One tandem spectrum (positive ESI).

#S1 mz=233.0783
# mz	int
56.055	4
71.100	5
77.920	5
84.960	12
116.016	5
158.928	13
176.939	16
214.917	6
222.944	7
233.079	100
Reads as inorganic or metal-containing ion. This scan alone may not settle the call. (p = 0.78). Elutes at 6 s.

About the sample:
Source given for the study: environmental samples
Mass spectrometer: Q Exactive
Study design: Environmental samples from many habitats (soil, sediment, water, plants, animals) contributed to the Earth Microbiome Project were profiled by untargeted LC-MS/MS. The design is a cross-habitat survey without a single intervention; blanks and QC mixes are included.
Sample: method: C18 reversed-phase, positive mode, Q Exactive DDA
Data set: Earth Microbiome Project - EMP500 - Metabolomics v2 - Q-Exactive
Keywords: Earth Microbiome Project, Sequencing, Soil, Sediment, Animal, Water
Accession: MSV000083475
